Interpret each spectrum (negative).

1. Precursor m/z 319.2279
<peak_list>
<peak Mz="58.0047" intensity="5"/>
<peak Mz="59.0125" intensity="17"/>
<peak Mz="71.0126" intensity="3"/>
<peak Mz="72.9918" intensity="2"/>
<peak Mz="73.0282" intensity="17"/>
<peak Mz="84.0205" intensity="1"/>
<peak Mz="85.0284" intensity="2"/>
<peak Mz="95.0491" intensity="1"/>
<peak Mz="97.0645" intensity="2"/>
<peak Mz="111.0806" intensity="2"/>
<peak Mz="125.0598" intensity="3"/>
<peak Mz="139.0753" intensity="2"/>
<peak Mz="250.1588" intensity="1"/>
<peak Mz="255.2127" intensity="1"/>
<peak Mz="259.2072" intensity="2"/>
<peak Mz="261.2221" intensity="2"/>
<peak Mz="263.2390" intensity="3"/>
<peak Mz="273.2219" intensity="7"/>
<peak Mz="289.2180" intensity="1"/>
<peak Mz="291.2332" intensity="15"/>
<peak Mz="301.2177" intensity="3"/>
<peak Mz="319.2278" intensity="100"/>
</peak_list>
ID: Neutral losses: H2O to 301.2177, CO to 291.2332, CH2O2 to 273.2219, C2H4O2 to 259.2072. Energy setting: 27.5.

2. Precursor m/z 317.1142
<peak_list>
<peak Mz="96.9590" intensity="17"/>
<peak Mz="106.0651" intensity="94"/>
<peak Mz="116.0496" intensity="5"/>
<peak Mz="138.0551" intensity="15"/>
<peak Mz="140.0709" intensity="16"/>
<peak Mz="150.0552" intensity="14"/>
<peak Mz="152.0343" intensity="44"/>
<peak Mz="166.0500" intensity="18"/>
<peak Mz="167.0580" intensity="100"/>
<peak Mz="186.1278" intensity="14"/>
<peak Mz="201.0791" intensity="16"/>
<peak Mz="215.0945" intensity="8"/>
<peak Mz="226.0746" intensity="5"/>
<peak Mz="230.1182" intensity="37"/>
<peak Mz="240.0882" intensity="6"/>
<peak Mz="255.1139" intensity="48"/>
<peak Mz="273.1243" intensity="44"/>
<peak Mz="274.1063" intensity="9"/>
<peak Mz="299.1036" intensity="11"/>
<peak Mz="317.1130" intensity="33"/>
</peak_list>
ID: Neutral losses: H2O to 299.1036, CO2 to 273.1243. Energy setting: 27.5.

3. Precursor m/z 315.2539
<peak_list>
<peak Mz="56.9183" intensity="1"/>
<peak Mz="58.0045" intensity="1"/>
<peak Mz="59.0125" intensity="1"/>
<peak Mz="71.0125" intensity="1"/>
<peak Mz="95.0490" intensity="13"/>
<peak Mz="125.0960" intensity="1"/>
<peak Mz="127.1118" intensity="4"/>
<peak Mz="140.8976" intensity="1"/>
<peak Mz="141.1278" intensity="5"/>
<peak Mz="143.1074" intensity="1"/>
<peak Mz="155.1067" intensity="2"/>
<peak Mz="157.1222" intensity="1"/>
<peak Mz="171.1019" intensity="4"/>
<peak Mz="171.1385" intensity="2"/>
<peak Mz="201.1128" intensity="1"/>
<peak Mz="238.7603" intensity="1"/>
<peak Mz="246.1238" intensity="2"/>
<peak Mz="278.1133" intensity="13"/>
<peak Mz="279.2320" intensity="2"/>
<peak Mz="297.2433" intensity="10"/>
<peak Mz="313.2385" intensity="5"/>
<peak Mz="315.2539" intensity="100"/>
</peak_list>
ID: [M-H]- of C18H36O4; a weak lead is 9,10-Dihydroxystearic acid, CCCCCCCCC(O)C(O)CCCCCCCC(=O)O or something close to it. Energy setting: 27.5.

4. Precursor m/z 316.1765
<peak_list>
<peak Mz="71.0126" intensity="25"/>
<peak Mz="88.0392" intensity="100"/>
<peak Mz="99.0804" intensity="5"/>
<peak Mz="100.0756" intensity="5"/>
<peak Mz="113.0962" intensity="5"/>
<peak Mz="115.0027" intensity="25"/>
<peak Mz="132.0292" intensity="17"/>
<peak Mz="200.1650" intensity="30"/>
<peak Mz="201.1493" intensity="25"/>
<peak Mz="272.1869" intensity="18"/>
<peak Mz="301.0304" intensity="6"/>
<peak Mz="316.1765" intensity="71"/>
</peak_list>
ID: Ion formula C15H26NO6-; adduct and structure open. Energy setting: 27.5.

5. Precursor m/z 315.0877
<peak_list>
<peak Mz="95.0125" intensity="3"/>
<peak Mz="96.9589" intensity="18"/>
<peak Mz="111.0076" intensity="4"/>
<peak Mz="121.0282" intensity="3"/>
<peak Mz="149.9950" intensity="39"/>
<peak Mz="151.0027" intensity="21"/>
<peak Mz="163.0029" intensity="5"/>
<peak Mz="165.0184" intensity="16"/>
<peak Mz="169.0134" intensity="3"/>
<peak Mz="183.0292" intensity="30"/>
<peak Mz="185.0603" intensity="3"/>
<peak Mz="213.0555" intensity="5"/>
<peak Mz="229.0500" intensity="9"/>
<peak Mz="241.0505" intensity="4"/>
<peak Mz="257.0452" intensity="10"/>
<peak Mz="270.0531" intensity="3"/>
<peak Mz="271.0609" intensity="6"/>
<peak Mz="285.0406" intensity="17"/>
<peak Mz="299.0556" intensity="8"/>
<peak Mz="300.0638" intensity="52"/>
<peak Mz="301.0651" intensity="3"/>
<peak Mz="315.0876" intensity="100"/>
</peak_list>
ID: Ion C17H15O6-, likely [M-H]- of C17H16O6; structure open. (p = 0.87). Energy setting: 27.5.
Assigned peaks: 169.0134 = C7H5O5- loss of C10H10O | 183.0292 = C8H7O5- loss of C9H8O | 185.0603 = C12H9O2- loss of C5H6O4 | 213.0555 = C13H9O3- loss of C4H6O3 | 229.0500 = C13H9O4- loss of C4H6O2 | 241.0505 = C14H9O4- loss of C3H6O2 | 257.0452 = C14H9O5- loss of C3H6O | 271.0609 = C15H11O5- loss of C2H4O | 285.0406 = C15H9O6- loss of C2H6 | 299.0556 = C16H11O6- loss of CH4 | 300.0638 = C16H12O6-• | 315.0876 = C17H15O6- precursor

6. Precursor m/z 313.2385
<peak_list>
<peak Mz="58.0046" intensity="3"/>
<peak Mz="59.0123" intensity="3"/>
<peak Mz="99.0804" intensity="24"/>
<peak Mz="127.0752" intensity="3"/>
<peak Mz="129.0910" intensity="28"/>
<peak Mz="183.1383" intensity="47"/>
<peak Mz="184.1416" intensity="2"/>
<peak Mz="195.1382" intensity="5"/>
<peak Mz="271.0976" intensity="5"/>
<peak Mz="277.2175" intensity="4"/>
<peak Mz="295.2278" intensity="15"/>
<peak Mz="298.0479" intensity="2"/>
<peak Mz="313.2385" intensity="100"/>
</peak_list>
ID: Tentative composition C18H33O4-. The call may need more than this one scan. (p = 0.75). Energy setting: 27.5.
Assigned peaks: 183.1383 = C11H19O2- loss of C7H14O2 | 195.1382 = C12H19O2- loss of C6H14O2 | 277.2175 = C18H29O2- loss of 2 H2O | 295.2278 = C18H31O3- loss of H2O | 313.2385 = C18H33O4- precursor

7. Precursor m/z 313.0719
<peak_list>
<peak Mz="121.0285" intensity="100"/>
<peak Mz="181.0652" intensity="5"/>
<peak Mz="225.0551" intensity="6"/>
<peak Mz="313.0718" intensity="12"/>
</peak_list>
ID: Unassigned. Energy setting: 27.5.

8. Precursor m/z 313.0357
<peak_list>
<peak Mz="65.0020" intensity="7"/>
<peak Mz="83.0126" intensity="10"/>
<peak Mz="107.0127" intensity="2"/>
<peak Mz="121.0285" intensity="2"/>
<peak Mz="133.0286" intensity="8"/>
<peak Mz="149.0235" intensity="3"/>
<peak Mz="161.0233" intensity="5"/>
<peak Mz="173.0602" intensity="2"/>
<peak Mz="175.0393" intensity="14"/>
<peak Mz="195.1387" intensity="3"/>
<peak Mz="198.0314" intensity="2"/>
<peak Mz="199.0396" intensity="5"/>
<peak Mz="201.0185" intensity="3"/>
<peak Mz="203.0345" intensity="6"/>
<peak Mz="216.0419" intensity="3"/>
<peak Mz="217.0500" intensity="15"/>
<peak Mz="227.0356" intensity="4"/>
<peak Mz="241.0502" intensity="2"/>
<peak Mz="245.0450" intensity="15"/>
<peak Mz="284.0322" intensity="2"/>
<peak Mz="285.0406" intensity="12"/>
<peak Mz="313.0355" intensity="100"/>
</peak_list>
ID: Ion formula C16H9O7-; adduct and structure open. Energy setting: 27.5.

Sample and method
Study organism: Sesbania cannabina
MS platform: Q Exactive
Study: Reference metabolome of Sesbania cannabina, several tissues, redundant spectra removed
